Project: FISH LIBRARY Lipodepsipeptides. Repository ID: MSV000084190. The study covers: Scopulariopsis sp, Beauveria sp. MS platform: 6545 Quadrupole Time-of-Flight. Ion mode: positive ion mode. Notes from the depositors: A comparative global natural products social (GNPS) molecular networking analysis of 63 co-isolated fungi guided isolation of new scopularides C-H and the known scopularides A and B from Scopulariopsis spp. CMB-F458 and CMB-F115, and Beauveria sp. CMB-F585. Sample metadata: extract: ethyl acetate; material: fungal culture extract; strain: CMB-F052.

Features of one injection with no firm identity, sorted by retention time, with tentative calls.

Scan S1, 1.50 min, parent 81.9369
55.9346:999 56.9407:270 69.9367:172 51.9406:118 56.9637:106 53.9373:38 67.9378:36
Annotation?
Likely inorganic or metal-containing ion.

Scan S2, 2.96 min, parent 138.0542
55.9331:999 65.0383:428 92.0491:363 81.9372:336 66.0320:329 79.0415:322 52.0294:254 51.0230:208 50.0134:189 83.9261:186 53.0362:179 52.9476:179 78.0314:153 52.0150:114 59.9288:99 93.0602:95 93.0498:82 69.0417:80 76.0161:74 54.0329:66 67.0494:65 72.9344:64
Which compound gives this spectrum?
The ion is C7H8NO2+. Some main peaks are unassigned, so the spectrum may be mixed.

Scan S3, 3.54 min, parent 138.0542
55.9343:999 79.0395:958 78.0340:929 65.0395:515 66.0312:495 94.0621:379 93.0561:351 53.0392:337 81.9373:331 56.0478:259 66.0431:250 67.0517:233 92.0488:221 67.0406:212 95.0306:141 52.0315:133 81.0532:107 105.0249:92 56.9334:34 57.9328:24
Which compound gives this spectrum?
The ion is C7H8NO2+. Likely class: Pyridines and derivatives.
Fragment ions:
  53.0392 = C4H5+
  56.0478 = C3H6N+
  65.0395 = C5H5+
  78.0340 = C5H4N+
  92.0488 = C6H6N+

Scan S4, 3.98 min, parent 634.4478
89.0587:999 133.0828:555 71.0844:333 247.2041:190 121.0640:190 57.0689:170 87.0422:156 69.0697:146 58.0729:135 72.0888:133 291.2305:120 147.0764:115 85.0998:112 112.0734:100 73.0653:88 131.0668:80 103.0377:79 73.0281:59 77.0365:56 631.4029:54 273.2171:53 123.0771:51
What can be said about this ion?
Tentatively Nonoxynol-9, CCCCCCCCCc1ccc(OCCOCCOCCOCCOCCOCCOCCOCCOCCO)cc1 (C33H60O10, [M+NH4]+).
Ranked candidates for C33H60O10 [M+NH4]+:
  Nonoxynol-9, CCCCCCCCCc1ccc(OCCOCCOCCOCCOCCOCCOCCOCCOCCO)cc1: 61%
  none of these: 39%
Fragment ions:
  57.0689 = C4H9+
  69.0697 = C5H9+
  71.0844 = C5H11+
  73.0281 = C3H5O2+
  73.0653 = C4H9O+
  77.0365 = C6H5+
  85.0998 = C6H13+
  87.0422 = C4H7O2+
  89.0587 = C4H9O2+
  103.0377 = C4H7O3+
  121.0640 = C8H9O+
  247.2041 = C17H27O+
  273.2171 = C19H29O+
  291.2305 = C19H31O2+

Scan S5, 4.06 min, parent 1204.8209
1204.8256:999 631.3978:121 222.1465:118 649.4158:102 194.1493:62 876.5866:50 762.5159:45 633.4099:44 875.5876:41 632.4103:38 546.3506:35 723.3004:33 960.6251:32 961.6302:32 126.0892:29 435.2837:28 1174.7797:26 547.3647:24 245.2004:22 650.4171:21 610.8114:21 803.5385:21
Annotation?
The ion is C61H110N11O13+. Likely class: Peptidomimetics.
Fragment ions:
  194.1493 = C7H20N3O3+
  245.2004 = C16H25N2+
  1174.7797 = C59H104N11O13+
  1204.8256 = C61H110N11O13+ precursor

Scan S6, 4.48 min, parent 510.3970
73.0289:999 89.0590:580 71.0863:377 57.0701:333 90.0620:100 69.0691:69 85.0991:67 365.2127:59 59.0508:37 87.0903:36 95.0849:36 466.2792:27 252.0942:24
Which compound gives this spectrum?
Ion formula probably C26H56NO8+.
Fragment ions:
  57.0701 = C4H9+
  69.0691 = C5H9+
  71.0863 = C5H11+
  73.0289 = C3H5O2+
  85.0991 = C6H13+
  89.0590 = C4H9O2+

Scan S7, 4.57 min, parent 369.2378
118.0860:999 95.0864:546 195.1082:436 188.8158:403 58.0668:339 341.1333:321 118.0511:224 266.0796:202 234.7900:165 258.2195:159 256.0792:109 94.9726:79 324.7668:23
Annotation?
Fragments with one fitting formula: 118.0860 C5H12NO2+, 95.0864 C7H11+, 58.0668 C3H8N+. Ranked ion formulas (unconfirmed): C19H33N2O5+ (score 0.08, explains 58%). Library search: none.

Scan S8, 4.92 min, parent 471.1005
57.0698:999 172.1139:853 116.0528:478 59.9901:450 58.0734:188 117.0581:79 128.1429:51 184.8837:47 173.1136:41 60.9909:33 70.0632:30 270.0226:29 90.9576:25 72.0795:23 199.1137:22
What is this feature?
Reads as aluminium adduct ion (AlC17H25O12Na+).

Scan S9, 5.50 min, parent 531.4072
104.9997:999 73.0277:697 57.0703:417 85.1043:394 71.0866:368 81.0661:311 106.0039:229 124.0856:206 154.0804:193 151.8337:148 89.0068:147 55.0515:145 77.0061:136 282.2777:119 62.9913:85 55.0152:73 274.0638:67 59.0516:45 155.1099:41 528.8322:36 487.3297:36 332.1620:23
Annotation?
C30H59O5S+; most likely C30H58O5S as [M+H]+. No structure assigned. Likely class: Carboxylic acids and derivatives.
Ranked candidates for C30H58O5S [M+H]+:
  Didodecyl 3,3'-sulphinylbispropionate, CCCCCCCCCCCCOC(=O)CC[S+]([O-])CCC(=O)OCCCCCCCCCCCC: 26%
  none of these: 74%
Fragment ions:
  57.0703 = C4H9+
  62.9913 = CH3OS+
  71.0866 = C5H11+
  73.0277 = C3H5O2+
  77.0061 = C2H5OS+
  89.0068 = C3H5OS+
  104.9997 = C3H5O2S+

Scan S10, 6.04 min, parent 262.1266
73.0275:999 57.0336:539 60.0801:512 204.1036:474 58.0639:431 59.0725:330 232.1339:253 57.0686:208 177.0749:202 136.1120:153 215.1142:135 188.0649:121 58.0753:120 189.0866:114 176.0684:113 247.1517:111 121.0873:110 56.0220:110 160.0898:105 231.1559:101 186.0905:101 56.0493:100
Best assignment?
Ion formula probably C11H20NO6+.
Fragment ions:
  56.0493 = C3H6N+
  57.0336 = C3H5O+
  57.0686 = C4H9+
  58.0639 = C3H8N+
  60.0801 = C3H10N+
  73.0275 = C3H5O2+
  121.0873 = C5H13O3+
  136.1120 = C9H14N+
  176.0684 = C10H10NO2+
  177.0749 = C7H13O5+
